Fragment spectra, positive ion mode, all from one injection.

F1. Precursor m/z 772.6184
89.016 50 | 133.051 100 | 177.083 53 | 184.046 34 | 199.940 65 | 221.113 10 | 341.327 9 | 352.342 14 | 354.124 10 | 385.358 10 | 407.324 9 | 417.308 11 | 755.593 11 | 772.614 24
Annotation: Small ions: 133.051 C6H5N4+. Retention time: 4.5 min.

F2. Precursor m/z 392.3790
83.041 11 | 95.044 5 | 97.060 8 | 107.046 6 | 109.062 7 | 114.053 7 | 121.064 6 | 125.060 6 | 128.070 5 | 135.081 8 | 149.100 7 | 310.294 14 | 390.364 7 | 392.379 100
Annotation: Small ions: 128.070 C6H10NO2+, 125.060 C7H9O2+. Retention time: 4.8 min.

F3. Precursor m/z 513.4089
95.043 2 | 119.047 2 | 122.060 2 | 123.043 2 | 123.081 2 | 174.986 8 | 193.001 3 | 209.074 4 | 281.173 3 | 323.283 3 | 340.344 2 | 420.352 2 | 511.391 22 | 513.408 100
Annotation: Small ions: 123.081 C8H11O+, 122.060 C7H8NO+. Retention time: 4.6 min.

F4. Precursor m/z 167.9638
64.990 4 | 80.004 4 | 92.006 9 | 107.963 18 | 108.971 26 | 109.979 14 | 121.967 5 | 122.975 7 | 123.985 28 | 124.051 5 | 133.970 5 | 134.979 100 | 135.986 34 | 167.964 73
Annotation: Likely inorganic or metal-containing ion. Retention time: 4.6 min.

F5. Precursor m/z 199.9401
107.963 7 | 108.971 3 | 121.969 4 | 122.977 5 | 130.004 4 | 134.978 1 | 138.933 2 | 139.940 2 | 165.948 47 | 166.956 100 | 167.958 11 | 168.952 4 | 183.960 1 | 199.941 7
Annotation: Likely inorganic or metal-containing ion. Retention time: 4.6 min.

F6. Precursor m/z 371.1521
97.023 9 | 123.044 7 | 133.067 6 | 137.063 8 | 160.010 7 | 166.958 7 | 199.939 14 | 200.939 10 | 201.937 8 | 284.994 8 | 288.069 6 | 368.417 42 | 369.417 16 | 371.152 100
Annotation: Small ions: 123.044 C7H7O2+. Retention time: 5.0 min.

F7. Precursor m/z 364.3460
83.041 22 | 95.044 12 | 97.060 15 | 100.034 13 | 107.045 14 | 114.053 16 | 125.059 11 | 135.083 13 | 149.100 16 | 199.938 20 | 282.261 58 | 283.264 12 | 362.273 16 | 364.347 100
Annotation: No annotation. Retention time: 4.5 min.

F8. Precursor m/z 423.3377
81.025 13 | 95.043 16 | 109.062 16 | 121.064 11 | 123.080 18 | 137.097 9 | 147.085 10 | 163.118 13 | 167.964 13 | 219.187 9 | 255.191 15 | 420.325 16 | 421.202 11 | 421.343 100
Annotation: Small ions: 121.064 C8H9O+. Retention time: 4.9 min.

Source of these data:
Sample origin: Pseudo-nitzschia multistriata
MS platform: impact HD
Extract: methanol; C18 solid phase extraction
Material: culture supernatant (exometabolome)
Title: Pseudo-nitzschia multistriata
